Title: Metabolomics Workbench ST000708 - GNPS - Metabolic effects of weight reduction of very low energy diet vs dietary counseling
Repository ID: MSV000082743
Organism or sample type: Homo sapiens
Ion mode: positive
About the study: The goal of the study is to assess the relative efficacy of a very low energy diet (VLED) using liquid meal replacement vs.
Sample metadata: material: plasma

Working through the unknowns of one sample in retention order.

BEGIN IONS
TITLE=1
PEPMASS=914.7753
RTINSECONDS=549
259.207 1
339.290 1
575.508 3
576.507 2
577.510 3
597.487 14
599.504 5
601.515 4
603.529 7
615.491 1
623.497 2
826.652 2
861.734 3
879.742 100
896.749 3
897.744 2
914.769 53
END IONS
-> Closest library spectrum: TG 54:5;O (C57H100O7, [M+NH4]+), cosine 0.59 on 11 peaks; too weak to name it. No formula scored well. Losses from the precursor: H2O + NH3 to 879.742.

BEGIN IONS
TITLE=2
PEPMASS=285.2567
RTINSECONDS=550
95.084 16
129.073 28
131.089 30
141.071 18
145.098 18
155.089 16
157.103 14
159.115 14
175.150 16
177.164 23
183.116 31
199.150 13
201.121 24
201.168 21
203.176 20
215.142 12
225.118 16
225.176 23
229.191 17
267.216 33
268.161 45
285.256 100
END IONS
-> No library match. No formula scored well.

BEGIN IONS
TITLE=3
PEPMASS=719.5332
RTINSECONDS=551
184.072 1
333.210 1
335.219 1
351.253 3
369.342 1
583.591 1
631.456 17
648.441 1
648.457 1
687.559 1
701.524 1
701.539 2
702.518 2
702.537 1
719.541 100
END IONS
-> Best ion formula, uncertain: C45H76KO4+. Another ion of the same compound would help confirm this.

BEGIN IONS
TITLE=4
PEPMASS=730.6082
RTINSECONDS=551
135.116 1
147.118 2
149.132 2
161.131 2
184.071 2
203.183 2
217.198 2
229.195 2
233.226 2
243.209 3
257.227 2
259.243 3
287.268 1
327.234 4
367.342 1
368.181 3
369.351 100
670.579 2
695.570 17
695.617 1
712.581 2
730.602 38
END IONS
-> Likely the lipid CE 22:6;O (C49H76O3, [M+NH4]+).
Fragment ions: 369.351 C27H45+

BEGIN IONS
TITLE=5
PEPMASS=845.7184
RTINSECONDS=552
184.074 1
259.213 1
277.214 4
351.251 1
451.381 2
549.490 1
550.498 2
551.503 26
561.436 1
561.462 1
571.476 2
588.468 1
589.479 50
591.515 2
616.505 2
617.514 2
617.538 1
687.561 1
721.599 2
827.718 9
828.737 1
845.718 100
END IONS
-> Best ion formula, uncertain: C53H97O7+.
Fragment ions: 551.503 C35H67O4+; 589.479 C37H65O5+; 827.718 C53H95O6+ loss of H2O; 845.718 precursor

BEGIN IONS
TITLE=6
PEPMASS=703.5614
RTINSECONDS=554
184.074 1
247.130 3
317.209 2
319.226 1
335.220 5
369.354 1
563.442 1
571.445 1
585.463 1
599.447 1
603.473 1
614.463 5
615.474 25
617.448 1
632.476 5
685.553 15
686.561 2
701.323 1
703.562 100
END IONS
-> Likely the lipid CE 18:2;O2 (C45H76O4, [M+Na]+). Another ion of the same compound would help confirm this.
Fragment ions: 247.130 C13H20NaO3+; 585.463 C39H62NaO2+; 603.473 C39H64NaO3+; 615.474 C40H64NaO3+ loss of C5H12O; 632.476 C40H65NaO4+•; 685.553 C45H74NaO3+ loss of H2O; 703.562 precursor

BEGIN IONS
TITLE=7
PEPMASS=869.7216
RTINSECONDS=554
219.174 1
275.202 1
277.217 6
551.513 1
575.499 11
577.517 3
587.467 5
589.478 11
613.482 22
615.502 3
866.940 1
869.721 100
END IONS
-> Best ion formula, uncertain: C55H97O7+.
Fragment ions: 277.217 C18H29O2+; 577.517 C37H69O4+; 587.467 C37H63O5+; 613.482 C39H65O5+; 615.502 C39H67O5+; 869.721 precursor

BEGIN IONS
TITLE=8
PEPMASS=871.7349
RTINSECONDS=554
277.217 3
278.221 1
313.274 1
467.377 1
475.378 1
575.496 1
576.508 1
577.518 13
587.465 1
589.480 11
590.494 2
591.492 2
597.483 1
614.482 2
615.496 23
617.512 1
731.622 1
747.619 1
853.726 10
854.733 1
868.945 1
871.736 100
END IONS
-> Best ion formula, uncertain: C55H99O7+.
Fragment ions: 277.217 C18H29O2+; 577.518 C37H69O4+; 587.465 C37H63O5+; 589.480 C37H65O5+; 615.496 C39H67O5+; 853.726 C55H97O6+ loss of H2O; 871.736 precursor
